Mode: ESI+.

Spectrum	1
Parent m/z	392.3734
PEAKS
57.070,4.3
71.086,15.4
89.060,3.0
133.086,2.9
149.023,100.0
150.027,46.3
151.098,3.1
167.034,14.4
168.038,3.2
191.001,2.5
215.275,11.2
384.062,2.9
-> Best ion formula, uncertain: C22H50NO4+. The call may need more than this one scan. It comes off at 137 s.

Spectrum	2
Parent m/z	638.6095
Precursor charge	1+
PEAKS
98.065,3.1
118.992,2.7
148.178,3.2
215.265,4.7
283.263,100.0 C18H35O2+
304.339,9.8
311.256,5.2
311.295,98.5 C20H39O2+
544.099,3.4
638.608,39.9 precursor
-> Best ion formula, uncertain: C40H80NO4+. Confidence 0.74. It comes off at 138 s.

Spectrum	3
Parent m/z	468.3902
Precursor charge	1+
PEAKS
57.070,6.3 C4H9+
71.086,13.7 C5H11+
85.101,17.2 C6H13+
89.060,100.0
96.105,3.1
113.133,3.5
133.086,62.2
167.830,3.2
169.194,3.9
177.112,16.5
195.121,4.6
283.174,11.8
304.343,17.9
459.833,3.2
-> Tentatively Hexaethylene glycol monododecyl ether, CCCCCCCCCCCCOCCOCCOCCOCCOCCOCCO or a related isomer (C24H50O7, [M+NH4]+). Likely class: Organooxygen compounds. Confidence 0.54. It comes off at 140 s.
Candidates for C24H50O7 [M+NH4]+, with the chance of each: Hexaethylene glycol monododecyl ether, CCCCCCCCCCCCOCCOCCOCCOCCOCCOCCO (54%); something else (46%)

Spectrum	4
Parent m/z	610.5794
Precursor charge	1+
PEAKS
215.272,9.3
255.233,3.2
283.263,100.0 C18H35O2+
298.238,2.2
311.295,4.4 C20H39O2+
387.142,2.4
553.675,2.5
610.576,19.8 precursor
-> Best ion formula, uncertain: C38H76NO4+. Confidence 0.82. It comes off at 141 s.
Candidates for C38H76NO4 [M]+, with the chance of each: bis(2-hexadecanoyloxyethyl)-dimethylazanium, CCCCCCCCCCCCCCCC(=O)OCC[N+](C)(C)CCOC(=O)CCCCCCCCCCCCCCC (36%); something else (64%)

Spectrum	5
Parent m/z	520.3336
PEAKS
87.044,4.6 C4H7O2+
89.060,100.0 C4H9O2+ (piece *CCOCCO)
133.086,90.7 C6H13O3+ (piece *CCOCCOCCO)
177.113,18.4 C8H17O4+ (piece *CCOCCOCCOCCO)
210.992,42.6
273.027,4.2
304.327,8.7
304.365,7.7
350.056,4.6
363.173,34.0
366.117,5.7
419.234,16.5
-> Likely undecaethylene glycol, OCCOCCOCCOCCOCCOCCOCCOCCOCCOCCOCCO (C22H46O12, [M+NH4]+). Likely class: Organooxygen compounds. Confidence 0.84. It comes off at 142 s.
Candidates for C22H46O12 [M+NH4]+, with the chance of each: undecaethylene glycol, OCCOCCOCCOCCOCCOCCOCCOCCOCCOCCOCCO (84%); something else (16%)

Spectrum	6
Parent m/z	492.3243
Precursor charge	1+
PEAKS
56.011,2.7
215.261,5.0
304.340,4.8
307.108,13.7 C16H20O4P+
363.172,100.0 C20H28O4P+
419.234,44.3 C24H36O4P+ (loss of C4H11N)
458.007,3.0
-> Ion C28H47NO4P+, likely [M+NH4]+ of C28H43O4P; structure open. Confidence 0.79. It comes off at 143 s.
Candidates for C28H43O4P [M+NH4]+, with the chance of each: bis(2,4-ditert-butylphenyl) hydrogen phosphate, CC(C)(C)c1ccc(OP(=O)(O)Oc2ccc(C(C)(C)C)cc2C(C)(C)C)c(C(C)(C)C)c1 (44%); something else (56%)

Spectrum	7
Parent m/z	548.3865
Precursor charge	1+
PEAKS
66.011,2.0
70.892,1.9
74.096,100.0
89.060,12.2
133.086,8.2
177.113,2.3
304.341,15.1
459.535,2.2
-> Formula candidates: C32H55NO4P+, score 0.23. Small ions: 133.086 C6H13O3+, 89.060 C4H9O2+, 74.096 C4H12N+. It comes off at 143 s.

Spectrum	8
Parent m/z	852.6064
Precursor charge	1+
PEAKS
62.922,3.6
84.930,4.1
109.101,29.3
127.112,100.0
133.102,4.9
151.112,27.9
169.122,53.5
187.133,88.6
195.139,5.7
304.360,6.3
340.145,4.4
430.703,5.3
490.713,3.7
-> Small ions: 169.122 C10H17O2+, 127.112 C8H15O+, 109.101 C8H13+. It comes off at 144 s.

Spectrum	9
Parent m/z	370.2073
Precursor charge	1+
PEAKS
52.926,2.5
73.028,100.0 C3H5O2+
87.044,21.1 C4H7O2+
89.060,6.4 C4H9O2+
117.055,4.0 C5H9O3+
133.086,11.7 C6H13O3+
177.112,2.9
205.107,6.4 C9H17O5+
212.930,17.5
304.340,4.5
-> Ion C15H32NO9+, likely [M+NH4]+ of C15H28O9; structure open. Confidence 0.77. It comes off at 144 s.

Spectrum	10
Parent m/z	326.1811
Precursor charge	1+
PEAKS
73.028,100.0 C3H5O2+
87.044,35.7 C4H7O2+
89.060,17.1 C4H9O2+
117.054,5.4 C5H9O3+
118.999,2.4
133.086,11.8 C6H13O3+
139.914,6.2
175.096,4.1 C8H15O4+
195.124,3.4
205.105,3.5
218.075,3.0
253.165,3.2
304.363,8.7
-> Best ion formula, uncertain: C13H28NO8+. Likely class: Carboxylic acids and derivatives. Confidence 0.64. It comes off at 144 s.
Candidates for C13H24O8 [M+NH4]+, with the chance of each: O=CCOCCOCCOCCOCCOCCOC=O (in silico) (10%); something else (90%)

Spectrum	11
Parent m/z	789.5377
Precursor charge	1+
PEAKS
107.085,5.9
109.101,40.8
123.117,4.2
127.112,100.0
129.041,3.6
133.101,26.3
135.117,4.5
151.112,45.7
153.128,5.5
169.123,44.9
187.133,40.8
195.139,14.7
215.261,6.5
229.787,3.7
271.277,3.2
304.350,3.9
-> Small ions: 169.123 C10H17O2+, 153.128 C10H17O+, 151.112 C10H15O+, 133.101 C10H13+, 127.112 C8H15O+, 109.101 C8H13+, 107.085 C8H11+. It comes off at 144 s.

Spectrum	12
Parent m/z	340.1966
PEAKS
73.028,97.6 C3H5O2+
74.012,5.1
82.112,5.4
87.044,100.0 C4H7O2+
89.060,6.1 C4H9O2+
95.124,5.4
101.060,45.9 C5H9O2+
107.869,6.2
175.096,4.9 C8H15O4+
325.220,6.0
-> Ion C14H30NO8+, likely [M+NH4]+ of C14H26O8; structure open. Confidence 0.80. It comes off at 145 s.
Candidates for C14H26O8 [M+NH4]+, with the chance of each: CC(=O)OCCOCCOCCOCCOCCOC(C)=O (13%); O=CCOCCOCCOCCOCCOCCOCC=O (6%); CCOC(=O)CCOCCOCCOCCOCCC(=O)O (5%); O=C(O)CCOCCOCCOCCOCCC1OCCO1 (4%); something else (72%)

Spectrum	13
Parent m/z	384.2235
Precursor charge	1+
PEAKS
69.921,4.2
73.028,100.0 C3H5O2+
87.044,69.8 C4H7O2+
89.060,8.3 C4H9O2+
133.086,7.0 C6H13O3+
133.916,3.6
175.097,3.5
215.272,17.1
218.049,3.9
321.146,4.5
358.025,3.8
-> Best ion formula, uncertain: C16H34NO9+. The call may need more than this one scan. Confidence 0.55. It comes off at 145 s.

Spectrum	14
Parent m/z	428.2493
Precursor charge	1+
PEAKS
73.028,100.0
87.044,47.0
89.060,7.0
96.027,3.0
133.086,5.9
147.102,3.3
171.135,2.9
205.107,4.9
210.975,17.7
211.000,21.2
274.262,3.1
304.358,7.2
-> Formula candidates: C18H38NO10+, score 0.40. Small ions: 133.086 C6H13O3+, 89.060 C4H9O2+, 87.044 C4H7O2+, 73.028 C3H5O2+. It comes off at 146 s.

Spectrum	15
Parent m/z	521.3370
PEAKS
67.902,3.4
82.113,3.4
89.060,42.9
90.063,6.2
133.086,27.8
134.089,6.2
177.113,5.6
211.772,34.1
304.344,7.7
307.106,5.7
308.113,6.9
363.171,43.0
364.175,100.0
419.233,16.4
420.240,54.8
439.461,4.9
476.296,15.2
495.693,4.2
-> Best ion formula, uncertain: C22H50NO12+. The selected precursor is its M+1 isotope peak. It comes off at 146 s.

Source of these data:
Organism: Komagataella phaffii
Instrument: Q Exactive HF
Preparation in this study: Yeast lipid extract; 2D LC with HILIC (BEH Amide) void volume passed to RP (HSS T3) column; Q Exactive HF, data-dependent MS/MS, positive mode.
Study design: Lipidomics of the yeast Komagataella phaffii was used as a benchmark material to validate lipid class quantification. Six replicate data-dependent runs were acquired with two-dimensional HILIC and reverse-phase LC-MS/MS in positive ion mode. There are no experimental groups to compare.
Sample: material: yeast cells lipid extract; method: 2D HILIC-RP LC-MS/MS, positive mode, Q Exactive HF, data-dependent
Title: Komagataella phaffii lipids 2D RP HILIC
Keywords: yeast, RP, HILIC, lipids
